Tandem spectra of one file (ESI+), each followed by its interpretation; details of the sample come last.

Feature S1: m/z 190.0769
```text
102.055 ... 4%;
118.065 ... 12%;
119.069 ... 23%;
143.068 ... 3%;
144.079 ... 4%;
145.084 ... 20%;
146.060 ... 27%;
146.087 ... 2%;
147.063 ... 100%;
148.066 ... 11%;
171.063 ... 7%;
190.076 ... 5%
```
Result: Likely siloxane background ion. Observed at 0.9 min.

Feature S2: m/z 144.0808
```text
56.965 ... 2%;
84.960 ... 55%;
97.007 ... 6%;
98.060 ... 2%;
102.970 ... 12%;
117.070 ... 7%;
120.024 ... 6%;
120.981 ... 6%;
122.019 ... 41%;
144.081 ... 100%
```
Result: Best ion formula, uncertain: C10H10N+. May be an in-source fragment. Some main peaks are unassigned, so the spectrum may be mixed. Observed at 1.0 min.

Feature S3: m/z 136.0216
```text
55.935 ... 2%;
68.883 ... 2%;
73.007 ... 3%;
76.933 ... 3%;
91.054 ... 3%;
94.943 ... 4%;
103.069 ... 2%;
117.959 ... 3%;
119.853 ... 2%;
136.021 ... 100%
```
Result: Likely inorganic or metal-containing ion. Observed at 1.1 min.

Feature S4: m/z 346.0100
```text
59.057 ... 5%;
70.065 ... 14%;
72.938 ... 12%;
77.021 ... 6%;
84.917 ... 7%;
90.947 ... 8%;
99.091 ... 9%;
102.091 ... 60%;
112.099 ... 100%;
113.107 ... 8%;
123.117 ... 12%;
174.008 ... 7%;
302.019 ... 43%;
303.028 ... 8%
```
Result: Small ions: 123.117 C9H15+, 113.107 C6H13N2+, 102.091 C5H12NO+, 99.091 C5H11N2+, 70.065 C4H8N+. Observed at 1.1 min.

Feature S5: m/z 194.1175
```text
58.066 ... 18% "C3H8N+ (loss of C8H8O2)";
71.952 ... 2%;
107.049 ... 3% "C7H7O+ (loss of C4H9NO)";
135.044 ... 59% "C8H7O2+ (loss of C3H9N)";
136.047 ... 3%;
176.107 ... 3% "C11H14NO+ (loss of H2O)";
194.117 ... 100% "precursor"
```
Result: [M]+ of C11H16NO2; a weak lead is (4-carboxyphenyl)methyl-trimethylazanium, C[N+](C)(C)Cc1ccc(C(=O)O)cc1 or something close to it. Observed at 1.1 min.
Structure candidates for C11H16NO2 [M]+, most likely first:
(4-carboxyphenyl)methyl-trimethylazanium, C[N+](C)(C)Cc1ccc(C(=O)O)cc1, p=0.39
(3-carboxyphenyl)methyl-trimethylazanium, C[N+](C)(C)Cc1cccc(C(=O)O)c1, p=0.06
something else, p=0.55

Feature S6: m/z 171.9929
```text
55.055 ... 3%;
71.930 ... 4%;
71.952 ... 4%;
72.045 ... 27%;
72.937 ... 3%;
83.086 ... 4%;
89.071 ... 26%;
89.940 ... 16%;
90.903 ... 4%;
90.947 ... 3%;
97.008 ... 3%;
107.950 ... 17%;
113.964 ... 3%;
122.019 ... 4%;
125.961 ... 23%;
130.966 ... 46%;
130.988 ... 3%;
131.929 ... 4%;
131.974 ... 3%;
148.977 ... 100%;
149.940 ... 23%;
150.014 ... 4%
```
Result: Likely inorganic or metal-containing ion. Observed at 1.2 min.

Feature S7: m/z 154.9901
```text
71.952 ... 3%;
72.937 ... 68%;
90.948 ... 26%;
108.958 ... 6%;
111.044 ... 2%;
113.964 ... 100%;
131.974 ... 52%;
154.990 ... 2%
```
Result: Likely inorganic or metal-containing ion. Observed at 1.2 min.

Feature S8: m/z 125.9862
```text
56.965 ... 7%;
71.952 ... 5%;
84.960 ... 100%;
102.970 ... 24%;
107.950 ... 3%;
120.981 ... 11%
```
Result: Reads as calcium adduct ion (CaC3H4NO2+). Observed at 1.3 min.

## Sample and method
Species: Homo sapiens
MS platform: Q Exactive
Method: C18 positive mode Q Exactive
Time: Visit2
Clinical group: sleep deprivation
Material: blood plasma
Sampling clock time: 17:20
Extract: methanol-water (4:1)
Dataset: ONR Primary - Human-Plasma
